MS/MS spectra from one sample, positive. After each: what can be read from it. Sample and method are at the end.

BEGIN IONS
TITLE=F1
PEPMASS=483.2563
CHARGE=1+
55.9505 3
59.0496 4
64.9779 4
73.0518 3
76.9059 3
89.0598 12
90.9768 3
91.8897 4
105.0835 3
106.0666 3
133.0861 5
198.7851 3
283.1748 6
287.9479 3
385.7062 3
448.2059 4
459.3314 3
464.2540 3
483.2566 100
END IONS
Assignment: Ion formula C23H40NaO9+; adduct and structure open. A better scan would help confirm this. Retention time: 270 s.

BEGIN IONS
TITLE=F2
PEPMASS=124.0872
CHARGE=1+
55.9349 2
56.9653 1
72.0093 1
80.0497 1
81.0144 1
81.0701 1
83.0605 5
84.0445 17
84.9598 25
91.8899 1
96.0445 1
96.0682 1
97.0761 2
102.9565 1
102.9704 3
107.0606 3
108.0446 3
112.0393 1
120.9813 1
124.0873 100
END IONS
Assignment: Best ion formula, uncertain: C6H10N3+. This spectrum alone may not be enough to confirm it. Retention time: 278 s.

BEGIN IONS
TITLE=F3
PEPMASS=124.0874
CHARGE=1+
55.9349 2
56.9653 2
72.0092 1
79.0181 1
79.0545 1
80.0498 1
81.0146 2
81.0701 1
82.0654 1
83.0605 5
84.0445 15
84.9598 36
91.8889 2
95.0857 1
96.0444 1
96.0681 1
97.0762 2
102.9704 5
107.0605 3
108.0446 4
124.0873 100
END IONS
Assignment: Best ion formula, uncertain: C6H10N3+. This spectrum alone may not be enough to confirm it. Retention time: 255 s.

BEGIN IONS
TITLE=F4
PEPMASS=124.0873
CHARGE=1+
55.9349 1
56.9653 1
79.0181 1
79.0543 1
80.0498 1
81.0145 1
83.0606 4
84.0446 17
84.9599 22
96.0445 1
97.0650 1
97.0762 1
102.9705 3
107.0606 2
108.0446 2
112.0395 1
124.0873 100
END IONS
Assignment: Best ion formula, uncertain: C6H10N3+. This spectrum alone may not be enough to confirm it. Retention time: 290 s.

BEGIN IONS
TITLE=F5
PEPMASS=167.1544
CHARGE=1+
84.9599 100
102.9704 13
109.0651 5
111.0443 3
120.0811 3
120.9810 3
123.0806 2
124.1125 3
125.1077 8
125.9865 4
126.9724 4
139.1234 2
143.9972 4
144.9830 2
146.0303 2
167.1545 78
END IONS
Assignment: Best ion formula, uncertain: C10H19N2+. This spectrum alone may not be enough to confirm it. Some main peaks are unassigned, so the spectrum may be mixed. Retention time: 281 s.

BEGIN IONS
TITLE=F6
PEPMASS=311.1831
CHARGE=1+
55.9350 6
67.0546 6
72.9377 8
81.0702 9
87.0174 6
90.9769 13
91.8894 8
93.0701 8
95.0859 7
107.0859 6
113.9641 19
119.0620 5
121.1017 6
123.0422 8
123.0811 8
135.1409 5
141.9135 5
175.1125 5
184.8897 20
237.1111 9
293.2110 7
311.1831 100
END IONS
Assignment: Best ion formula, uncertain: C15H28NaO5+. This ion alone may not settle the call. Retention time: 281 s.

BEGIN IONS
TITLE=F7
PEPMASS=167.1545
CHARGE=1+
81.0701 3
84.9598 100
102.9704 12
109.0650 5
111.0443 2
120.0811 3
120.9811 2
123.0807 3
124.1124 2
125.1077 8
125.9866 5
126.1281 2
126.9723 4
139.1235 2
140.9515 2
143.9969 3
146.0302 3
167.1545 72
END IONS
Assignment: Best ion formula, uncertain: C10H19N2+. This spectrum alone may not be enough to confirm it. Some main peaks are unassigned, so the spectrum may be mixed. Retention time: 270 s.

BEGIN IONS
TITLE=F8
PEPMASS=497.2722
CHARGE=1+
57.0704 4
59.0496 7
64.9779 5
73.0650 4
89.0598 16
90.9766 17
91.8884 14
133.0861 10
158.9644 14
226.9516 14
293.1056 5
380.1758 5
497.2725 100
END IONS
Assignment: Ion formula C24H42NaO9+; adduct and structure open. This ion alone may not settle the call. Retention time: 289 s.

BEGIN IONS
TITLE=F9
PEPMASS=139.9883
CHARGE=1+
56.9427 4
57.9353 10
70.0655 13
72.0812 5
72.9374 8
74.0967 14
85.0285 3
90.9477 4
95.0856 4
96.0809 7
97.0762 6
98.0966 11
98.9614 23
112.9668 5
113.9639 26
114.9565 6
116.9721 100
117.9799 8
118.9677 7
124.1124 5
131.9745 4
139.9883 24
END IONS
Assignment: Reads as inorganic or metal-containing ion. Retention time: 241 s.

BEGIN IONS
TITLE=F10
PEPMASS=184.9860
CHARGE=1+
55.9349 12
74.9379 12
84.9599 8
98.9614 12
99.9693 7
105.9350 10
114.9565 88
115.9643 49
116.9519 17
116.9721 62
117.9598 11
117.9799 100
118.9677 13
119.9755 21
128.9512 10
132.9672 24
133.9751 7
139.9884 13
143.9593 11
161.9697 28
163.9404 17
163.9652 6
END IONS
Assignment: Reads as inorganic or metal-containing ion. Retention time: 251 s.

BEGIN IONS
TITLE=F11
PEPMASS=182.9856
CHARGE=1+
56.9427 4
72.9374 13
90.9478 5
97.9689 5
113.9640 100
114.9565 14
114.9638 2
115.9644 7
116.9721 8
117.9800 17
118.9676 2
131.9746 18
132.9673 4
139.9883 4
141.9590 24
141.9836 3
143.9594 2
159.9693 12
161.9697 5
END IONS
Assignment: Reads as inorganic or metal-containing ion. Retention time: 290 s.

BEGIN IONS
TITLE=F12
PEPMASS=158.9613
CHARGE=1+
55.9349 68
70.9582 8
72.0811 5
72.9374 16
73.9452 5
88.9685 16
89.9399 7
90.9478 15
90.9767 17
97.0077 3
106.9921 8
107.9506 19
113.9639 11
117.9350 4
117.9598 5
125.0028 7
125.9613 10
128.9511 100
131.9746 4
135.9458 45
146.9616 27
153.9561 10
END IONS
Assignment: Reads as inorganic or metal-containing ion. Retention time: 268 s.

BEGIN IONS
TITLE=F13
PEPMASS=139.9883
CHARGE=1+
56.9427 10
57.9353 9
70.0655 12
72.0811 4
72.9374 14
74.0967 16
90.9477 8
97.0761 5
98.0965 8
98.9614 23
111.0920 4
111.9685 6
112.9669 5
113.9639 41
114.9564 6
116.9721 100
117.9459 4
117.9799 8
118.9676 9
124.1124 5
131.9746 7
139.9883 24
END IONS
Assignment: Reads as inorganic or metal-containing ion. Retention time: 276 s.

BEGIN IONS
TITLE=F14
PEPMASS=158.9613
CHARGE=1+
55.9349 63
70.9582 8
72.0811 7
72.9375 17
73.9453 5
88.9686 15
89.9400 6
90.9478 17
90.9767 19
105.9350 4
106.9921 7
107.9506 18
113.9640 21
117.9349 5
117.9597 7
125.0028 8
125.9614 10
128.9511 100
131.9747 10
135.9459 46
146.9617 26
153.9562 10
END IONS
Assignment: Reads as inorganic or metal-containing ion. Retention time: 290 s.

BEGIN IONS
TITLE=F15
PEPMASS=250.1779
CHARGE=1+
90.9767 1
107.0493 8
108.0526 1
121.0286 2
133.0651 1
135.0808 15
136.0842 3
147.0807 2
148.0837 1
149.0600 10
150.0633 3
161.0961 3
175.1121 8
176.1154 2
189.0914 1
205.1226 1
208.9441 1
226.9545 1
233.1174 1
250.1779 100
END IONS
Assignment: Ion formula C13H25NNaO2+; adduct and structure open. This ion alone may not settle the call. Retention time: 251 s.

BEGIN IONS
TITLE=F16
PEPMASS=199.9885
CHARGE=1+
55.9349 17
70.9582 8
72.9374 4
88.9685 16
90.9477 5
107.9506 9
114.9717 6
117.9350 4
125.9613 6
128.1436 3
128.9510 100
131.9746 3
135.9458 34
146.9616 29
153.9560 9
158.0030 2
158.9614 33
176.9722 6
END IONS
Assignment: Reads as inorganic or metal-containing ion. Retention time: 260 s.

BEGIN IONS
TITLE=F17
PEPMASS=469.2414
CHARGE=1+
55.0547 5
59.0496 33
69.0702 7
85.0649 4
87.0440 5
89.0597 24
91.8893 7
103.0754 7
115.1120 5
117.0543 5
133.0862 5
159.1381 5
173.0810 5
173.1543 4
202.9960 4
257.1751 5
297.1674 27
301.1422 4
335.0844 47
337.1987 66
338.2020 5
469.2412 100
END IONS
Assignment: Likely formula C22H38O9 ([M+Na]+, ion C22H38NaO9+). This ion alone may not settle the call. Retention time: 271 s.
Peaks:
- 469.2412 C22H38NaO9+ (precursor)
- 337.1987 C17H30NaO5+
- 297.1674 C14H26NaO5+
- 257.1751 C14H25O4+
- 173.1543 C10H21O2+
- 173.0810 C8H13O4+
- 159.1381 C9H19O2+
- 133.0862 C6H13O3+
- 117.0543 C5H9O3+
- 115.1120 C7H15O+
- 103.0754 C5H11O2+
- 89.0597 C4H9O2+
- 87.0440 C4H7O2+
- 85.0649 C5H9O+
- 69.0702 C5H9+
- 59.0496 C3H7O+
- 55.0547 C4H7+

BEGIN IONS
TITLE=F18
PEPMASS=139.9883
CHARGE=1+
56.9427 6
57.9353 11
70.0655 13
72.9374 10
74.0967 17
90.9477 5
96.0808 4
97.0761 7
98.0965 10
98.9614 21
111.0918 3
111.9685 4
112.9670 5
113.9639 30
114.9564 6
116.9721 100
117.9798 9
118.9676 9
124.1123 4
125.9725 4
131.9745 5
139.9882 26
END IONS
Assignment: Reads as inorganic or metal-containing ion. Retention time: 262 s.

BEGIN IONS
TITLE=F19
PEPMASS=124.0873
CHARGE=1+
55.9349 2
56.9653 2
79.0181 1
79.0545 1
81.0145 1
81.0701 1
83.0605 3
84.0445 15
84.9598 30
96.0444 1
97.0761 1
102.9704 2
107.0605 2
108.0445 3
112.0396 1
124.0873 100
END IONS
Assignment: Best ion formula, uncertain: C6H10N3+. This spectrum alone may not be enough to confirm it. Retention time: 267 s.

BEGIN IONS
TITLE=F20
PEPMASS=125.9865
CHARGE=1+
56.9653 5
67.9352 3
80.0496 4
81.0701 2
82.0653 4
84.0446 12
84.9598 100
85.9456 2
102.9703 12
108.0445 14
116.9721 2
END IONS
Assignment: Reads as calcium adduct ion (CaC3H4NO2+). Retention time: 241 s.

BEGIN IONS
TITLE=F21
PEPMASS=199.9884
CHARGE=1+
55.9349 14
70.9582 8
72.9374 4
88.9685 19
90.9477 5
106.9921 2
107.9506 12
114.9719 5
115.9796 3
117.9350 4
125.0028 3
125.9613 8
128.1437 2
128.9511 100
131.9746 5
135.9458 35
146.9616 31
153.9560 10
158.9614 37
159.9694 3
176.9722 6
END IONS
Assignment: Reads as inorganic or metal-containing ion. Retention time: 278 s.

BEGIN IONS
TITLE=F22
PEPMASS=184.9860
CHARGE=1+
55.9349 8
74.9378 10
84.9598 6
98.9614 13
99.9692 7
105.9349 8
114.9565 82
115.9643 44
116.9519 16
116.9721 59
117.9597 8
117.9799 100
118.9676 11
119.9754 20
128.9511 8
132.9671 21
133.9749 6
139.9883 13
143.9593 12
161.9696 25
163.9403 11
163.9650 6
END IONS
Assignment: Reads as inorganic or metal-containing ion. Retention time: 276 s.

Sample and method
Sample origin: Homo sapiens
Mass spectrometer: Q Exactive
Study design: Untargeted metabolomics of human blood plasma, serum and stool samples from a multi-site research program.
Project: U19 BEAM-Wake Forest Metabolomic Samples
Tags: Serum, Plasma, Fecal
